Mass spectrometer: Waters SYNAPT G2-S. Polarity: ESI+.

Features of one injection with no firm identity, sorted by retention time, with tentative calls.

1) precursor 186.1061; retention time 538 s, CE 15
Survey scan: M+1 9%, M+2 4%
186.106 11 precursor
129.028 7
128.035 6
127.033 100 C5H7N2S+ (loss of C3H9N)
100.022 13 C4H6NS+ (loss of C4H10N2)
Result: Tentative composition C8H16N3S+.

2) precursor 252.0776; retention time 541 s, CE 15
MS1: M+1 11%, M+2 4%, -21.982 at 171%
180.036 4
179.045 5
178.041 100 C6H9N3NaS+ (loss of C3H6O2)
170.075 27 C7H12N3S+ (loss of C2H3NaO2)
165.010 18 C5H6N2NaOS+ (loss of C4H9NO)
127.032 8 C5H7N2S+
Result: [M+Na]+ of C9H15N3O2S; best candidate, uncertain: Ergothioneine, C[N+](C)(C)C(Cc1cnc([S-])[nH]1)C(=O)O. Likely class: Carboxylic acids and derivatives. Another ion of the same compound would help confirm this.

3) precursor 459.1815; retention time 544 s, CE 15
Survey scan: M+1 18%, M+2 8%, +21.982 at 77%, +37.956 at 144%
231.097 4
230.096 53
188.102 5
187.109 10
186.106 100 C8H16N3S+
186.086 10
185.095 18 C11H11N3+•
184.091 26 C8H14N3S+
128.035 4
127.033 69 C5H7N2S+
113.108 4 C6H13N2+
Result: Tentative composition C18H31N6O4S2+.

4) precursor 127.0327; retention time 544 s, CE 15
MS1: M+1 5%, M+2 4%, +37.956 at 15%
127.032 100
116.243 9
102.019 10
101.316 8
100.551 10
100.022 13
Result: Tentative composition C5H7N2S+. May be an in-source fragment.

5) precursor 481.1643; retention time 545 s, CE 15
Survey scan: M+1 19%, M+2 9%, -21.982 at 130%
291.015 5
253.080 11
252.078 100
208.088 23
193.064 15
193.005 5 C6H6N2NaO2S+
187.109 9
186.106 78 C8H16N3S+
179.044 5
178.041 52 C6H9N3NaS+
165.010 30 C5H6N2NaOS+
149.014 23 C5H6N2NaS+
127.033 21 C5H7N2S+
Result: Tentatively Ergothioneine, C[N+](C)(C)C(Cc1cnc([S-])[nH]1)C(=O)O or a related isomer (C9H15N3O2S, [2M+Na]+). Another ion of the same compound would help confirm this.

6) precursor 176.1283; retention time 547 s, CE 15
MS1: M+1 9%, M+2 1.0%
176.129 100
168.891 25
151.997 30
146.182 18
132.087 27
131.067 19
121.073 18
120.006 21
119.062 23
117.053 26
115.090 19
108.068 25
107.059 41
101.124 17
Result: Tentative composition C8H18NO3+. A better scan would help confirm this. Much of the strong signal is not assigned to this ion.

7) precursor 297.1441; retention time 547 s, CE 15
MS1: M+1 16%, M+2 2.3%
297.144 14 precursor
255.134 9 C12H19N2O4+ (loss of C2H2O)
210.113 19 C11H16NO3+ (loss of C3H5NO2)
194.118 22 C11H16NO2+
193.109 8
193.102 8
192.102 100 C11H14NO2+
164.107 4 C10H14NO+
164.074 9
164.069 14
126.055 31 C6H8NO2+
Result: Tentative composition C14H21N2O5+. Likely class: Carboxylic acids and derivatives.
Candidates for C14H20N2O5 [M+H]+, with the chance of each: CC(=O)NC(CCCCn1cc(O)c(=O)cc1C)C(=O)O (in silico): 9%; CC(=O)NC(CCCCn1ccc(=O)c(O)c1C)C(=O)O (in silico): 4%; none of these: 87%

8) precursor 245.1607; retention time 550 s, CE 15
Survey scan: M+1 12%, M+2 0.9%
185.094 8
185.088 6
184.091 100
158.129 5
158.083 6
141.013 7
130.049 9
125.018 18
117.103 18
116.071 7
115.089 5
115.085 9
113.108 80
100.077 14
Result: By mass alone: 158.129 C7H16N3O+, 117.103 C5H13N2O+, 116.071 C5H10NO2+, 113.108 C6H13N2+, 100.077 C5H10NO+. No formula scored well. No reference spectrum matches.

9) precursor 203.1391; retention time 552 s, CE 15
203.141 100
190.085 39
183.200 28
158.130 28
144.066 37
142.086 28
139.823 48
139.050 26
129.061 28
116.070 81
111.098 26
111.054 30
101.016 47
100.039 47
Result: Precursor loses C3H9N to 144.066. By mass alone: 144.066 C6H10NO3+, 116.070 C5H10NO2+, 100.039 C4H6NO2+. No formula scored well. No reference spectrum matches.

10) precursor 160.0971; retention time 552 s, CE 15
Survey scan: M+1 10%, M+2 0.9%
160.101 16
160.096 46 precursor
114.090 5
101.080 7
100.076 100 C5H10NO+ (loss of C2H4O2)
Result: C7H14NO3+; most likely C7H13NO3 as [M+H]+. No structure assigned. A better scan would help confirm this.
Candidates for C7H13NO3 [M+H]+, with the chance of each: C2:0 N-Acyl 5-aminovaleric acid, CC(=O)NCCCCC(=O)O: 10%; none of these: 90%

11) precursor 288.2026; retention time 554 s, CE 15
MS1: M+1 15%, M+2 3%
288.204 26 precursor
245.109 14
175.118 100 C6H15N4O2+
158.094 27
138.021 20
132.045 12 C8H6NO+
130.100 27
130.092 12
130.051 14 C5H8NO3+
126.021 17
116.070 42 C5H10NO2+
115.089 12
114.104 12
109.074 12
Result: Tentative composition C12H26N5O3+. The call may need more than this one scan.

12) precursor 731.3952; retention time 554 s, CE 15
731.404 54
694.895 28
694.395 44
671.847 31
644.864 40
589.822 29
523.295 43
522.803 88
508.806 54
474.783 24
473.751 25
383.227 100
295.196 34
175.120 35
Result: Likely multiply charged ion. Another ion of the same compound would help confirm this. The spectrum may be mixed.

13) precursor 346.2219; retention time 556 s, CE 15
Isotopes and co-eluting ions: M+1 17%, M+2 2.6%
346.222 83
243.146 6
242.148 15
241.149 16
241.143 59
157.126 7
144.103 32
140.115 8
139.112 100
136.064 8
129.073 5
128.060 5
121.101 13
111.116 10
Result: Formula candidates: C17H32NO6+ (score 0.64, explains 46%). If C17H32NO6+: main product ions: 241.143 C13H21O4+, 144.103 C7H14NO2+, 139.112 C9H15O+, 121.101 C9H13+, 111.116 C8H15+. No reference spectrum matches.

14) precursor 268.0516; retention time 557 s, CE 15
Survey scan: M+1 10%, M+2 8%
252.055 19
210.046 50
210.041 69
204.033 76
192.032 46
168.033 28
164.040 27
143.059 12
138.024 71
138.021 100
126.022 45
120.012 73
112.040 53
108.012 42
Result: No formula scored well. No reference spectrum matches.

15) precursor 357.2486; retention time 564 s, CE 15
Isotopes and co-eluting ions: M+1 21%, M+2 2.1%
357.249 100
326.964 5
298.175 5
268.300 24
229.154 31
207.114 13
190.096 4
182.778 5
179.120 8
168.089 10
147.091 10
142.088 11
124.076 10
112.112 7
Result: Precursor loses C3H9N to 298.175. By mass alone: 147.091 C9H11N2+, 124.076 C7H10NO+, 112.112 C7H14N+. No formula scored well. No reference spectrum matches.

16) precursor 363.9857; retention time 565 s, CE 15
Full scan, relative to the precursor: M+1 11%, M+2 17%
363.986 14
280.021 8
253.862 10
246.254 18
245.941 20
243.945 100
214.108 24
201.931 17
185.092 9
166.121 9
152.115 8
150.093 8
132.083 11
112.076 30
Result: Likely inorganic or metal-containing ion. A better scan would help confirm this.

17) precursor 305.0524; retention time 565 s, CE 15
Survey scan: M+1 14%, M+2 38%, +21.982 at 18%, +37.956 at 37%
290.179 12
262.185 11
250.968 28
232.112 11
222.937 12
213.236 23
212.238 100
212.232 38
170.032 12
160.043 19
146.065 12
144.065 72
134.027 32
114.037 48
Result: By mass alone: 144.065 C6H10NO3+. No formula scored well. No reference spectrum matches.

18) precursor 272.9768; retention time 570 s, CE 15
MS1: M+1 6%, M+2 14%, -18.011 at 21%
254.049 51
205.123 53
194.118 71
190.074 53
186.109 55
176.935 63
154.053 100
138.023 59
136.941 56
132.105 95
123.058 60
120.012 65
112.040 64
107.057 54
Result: No formula scored well. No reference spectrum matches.

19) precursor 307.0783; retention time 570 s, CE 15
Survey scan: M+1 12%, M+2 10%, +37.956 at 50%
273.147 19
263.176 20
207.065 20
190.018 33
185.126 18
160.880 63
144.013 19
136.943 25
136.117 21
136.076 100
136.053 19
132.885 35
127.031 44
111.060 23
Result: No formula scored well. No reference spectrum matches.

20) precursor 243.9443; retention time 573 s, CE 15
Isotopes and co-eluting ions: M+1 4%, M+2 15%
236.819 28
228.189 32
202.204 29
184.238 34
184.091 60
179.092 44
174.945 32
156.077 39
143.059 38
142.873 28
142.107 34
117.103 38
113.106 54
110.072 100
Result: No formula scored well. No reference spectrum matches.

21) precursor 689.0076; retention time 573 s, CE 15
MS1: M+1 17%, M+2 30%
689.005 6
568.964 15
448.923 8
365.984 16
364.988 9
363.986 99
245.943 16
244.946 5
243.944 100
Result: Likely inorganic or metal-containing ion.

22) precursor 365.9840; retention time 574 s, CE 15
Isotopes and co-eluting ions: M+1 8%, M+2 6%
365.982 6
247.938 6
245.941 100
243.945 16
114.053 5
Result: Likely inorganic or metal-containing ion.

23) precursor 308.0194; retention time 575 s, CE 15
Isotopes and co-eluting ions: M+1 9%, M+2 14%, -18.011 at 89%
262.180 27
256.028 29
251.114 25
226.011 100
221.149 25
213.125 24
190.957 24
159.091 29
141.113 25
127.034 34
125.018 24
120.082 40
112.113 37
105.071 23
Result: Tentative composition C8H15KNO7S+. Another ion of the same compound would help confirm this. Much of the strong signal is not assigned to this ion.

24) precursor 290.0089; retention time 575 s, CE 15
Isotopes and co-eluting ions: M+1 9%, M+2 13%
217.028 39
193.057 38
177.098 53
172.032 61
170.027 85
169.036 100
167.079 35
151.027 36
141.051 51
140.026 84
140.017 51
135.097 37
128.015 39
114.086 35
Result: No formula scored well. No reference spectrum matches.

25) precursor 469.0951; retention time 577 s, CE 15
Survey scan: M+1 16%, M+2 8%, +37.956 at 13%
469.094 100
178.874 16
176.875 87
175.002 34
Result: Likely inorganic or metal-containing ion.

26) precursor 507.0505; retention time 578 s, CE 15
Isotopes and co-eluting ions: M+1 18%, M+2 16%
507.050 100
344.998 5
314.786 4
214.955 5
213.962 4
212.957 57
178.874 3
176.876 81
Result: Likely inorganic or metal-containing ion.

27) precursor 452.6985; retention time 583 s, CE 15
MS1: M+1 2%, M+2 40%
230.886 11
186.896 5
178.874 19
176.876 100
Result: Likely inorganic or metal-containing ion.

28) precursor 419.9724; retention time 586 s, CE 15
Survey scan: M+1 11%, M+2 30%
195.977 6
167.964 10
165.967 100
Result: Likely inorganic or metal-containing ion.

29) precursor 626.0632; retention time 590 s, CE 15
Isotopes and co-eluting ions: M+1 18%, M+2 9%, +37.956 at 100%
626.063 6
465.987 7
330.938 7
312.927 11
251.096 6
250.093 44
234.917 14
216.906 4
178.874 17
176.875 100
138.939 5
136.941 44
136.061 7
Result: Tentative composition C17H27KN5O14P2+. Another ion of the same compound would help confirm this. Much of the strong signal is not assigned to this ion.
